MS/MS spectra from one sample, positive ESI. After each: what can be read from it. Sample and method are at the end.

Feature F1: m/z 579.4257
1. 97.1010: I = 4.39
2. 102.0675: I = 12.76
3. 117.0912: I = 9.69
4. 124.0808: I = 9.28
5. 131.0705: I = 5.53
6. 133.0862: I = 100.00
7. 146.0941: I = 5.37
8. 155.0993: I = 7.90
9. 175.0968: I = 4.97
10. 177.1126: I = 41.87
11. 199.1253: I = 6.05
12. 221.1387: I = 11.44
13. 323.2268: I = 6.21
By mass alone: 133.0862 C6H13O3+, 131.0705 C6H11O3+, 117.0912 C6H13O2+. No confident formula. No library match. tR 22.5 min.

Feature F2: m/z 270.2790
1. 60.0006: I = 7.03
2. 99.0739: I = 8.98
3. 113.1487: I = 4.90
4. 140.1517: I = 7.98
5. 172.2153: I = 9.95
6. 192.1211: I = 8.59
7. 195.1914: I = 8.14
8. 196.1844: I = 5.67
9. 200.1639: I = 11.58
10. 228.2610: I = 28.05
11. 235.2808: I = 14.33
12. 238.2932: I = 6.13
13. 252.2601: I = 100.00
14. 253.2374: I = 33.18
Tentative composition C17H36NO+. Some main peaks are unassigned, so the spectrum may be mixed. tR 22.8 min.

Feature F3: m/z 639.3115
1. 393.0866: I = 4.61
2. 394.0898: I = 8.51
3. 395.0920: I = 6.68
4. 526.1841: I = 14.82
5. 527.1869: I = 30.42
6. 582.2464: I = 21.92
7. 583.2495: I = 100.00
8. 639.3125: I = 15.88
Mass differences fit C4H8 to 583.2495. Candidate ion formulas, none certain: C31H47N2O12+ (score 0.12, explains 66%). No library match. tR 23.0 min.

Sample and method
Species: Homo sapiens
Instrument: LTQ Orbitrap Velos
Time: 0 h
Treatment: mock infection
Method: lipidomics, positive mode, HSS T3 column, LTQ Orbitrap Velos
Material: primary human microvascular endothelial cells
Extract: MPLEx chloroform phase (lipids)
Study: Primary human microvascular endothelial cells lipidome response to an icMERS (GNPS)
Keywords: omics, lipidomics, MERS-CoV
Accession: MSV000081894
